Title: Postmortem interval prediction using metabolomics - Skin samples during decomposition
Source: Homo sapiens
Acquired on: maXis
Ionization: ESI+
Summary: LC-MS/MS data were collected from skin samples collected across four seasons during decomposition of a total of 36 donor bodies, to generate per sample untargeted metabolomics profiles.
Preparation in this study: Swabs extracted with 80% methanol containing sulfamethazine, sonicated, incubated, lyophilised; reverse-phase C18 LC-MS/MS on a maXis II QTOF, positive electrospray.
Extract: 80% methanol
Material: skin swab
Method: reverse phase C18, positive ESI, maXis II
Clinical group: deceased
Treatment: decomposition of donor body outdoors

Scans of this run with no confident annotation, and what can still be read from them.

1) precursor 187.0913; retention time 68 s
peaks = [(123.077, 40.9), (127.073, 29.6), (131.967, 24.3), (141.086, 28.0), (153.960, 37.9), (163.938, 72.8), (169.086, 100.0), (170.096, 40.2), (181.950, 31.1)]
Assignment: Neutral losses: CH2O2 to 141.086, CH2O2 + H2O to 123.077. Formula: undetermined. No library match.

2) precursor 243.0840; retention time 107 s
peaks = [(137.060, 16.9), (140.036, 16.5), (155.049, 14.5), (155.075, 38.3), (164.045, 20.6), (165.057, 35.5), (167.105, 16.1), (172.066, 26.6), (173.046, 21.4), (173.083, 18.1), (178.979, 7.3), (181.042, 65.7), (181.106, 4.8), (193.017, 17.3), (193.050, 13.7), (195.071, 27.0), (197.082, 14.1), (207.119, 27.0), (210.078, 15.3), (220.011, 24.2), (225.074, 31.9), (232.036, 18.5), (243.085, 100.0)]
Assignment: Tentative composition C11H15O6+. A better scan would help confirm this. Some main peaks are unassigned, so the spectrum may be mixed.

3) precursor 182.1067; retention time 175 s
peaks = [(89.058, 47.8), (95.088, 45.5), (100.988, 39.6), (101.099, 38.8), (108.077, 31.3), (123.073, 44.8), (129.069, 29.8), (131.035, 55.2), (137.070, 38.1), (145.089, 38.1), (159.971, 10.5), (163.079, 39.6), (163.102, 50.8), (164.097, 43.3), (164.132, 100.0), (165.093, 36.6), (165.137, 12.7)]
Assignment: Neutral losses: H2O to 164.097. Formula: undetermined. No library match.

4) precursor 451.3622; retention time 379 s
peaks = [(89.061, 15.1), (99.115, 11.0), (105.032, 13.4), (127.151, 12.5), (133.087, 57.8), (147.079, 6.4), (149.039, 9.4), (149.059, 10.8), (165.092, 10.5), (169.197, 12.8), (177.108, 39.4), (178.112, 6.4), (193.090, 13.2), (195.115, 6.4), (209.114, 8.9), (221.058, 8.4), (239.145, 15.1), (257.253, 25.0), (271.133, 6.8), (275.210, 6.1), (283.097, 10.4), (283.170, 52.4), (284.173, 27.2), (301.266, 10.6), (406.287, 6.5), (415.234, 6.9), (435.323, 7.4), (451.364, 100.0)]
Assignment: Ion C24H51O7+, likely [M+H]+ of C24H50O7; structure open.

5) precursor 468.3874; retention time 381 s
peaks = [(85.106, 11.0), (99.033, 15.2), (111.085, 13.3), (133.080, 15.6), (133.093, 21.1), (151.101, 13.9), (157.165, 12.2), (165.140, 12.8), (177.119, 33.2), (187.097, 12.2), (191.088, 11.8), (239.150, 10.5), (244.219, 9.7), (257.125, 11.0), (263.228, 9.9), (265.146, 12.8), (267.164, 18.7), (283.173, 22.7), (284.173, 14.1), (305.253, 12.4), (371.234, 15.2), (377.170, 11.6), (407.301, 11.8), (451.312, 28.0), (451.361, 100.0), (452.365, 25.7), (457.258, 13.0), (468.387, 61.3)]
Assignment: Tentative composition C24H54NO7+. Another ion of the same compound would help confirm this.

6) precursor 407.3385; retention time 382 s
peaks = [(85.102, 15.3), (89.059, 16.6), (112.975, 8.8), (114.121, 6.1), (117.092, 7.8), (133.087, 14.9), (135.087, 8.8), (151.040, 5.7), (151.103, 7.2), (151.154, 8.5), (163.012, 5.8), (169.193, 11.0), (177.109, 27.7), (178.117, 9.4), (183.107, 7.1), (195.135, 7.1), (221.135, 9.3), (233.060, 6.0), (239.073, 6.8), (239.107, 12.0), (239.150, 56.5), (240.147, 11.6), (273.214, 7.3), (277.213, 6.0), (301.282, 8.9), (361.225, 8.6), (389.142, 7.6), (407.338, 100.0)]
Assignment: Tentatively Laureth-5, CCCCCCCCCCCCOCCOCCOCCOCCOCCO or a related isomer (C22H46O6, [M+H]+).

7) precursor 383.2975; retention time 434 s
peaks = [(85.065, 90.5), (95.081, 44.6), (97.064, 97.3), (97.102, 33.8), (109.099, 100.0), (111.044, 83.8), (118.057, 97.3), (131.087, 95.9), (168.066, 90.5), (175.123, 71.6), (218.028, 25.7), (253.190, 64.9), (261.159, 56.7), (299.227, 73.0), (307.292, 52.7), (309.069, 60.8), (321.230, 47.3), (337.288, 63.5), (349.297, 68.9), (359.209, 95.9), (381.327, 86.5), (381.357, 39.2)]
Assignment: Tentative composition C22H40NO4+. The selected precursor is its M+1 isotope peak.
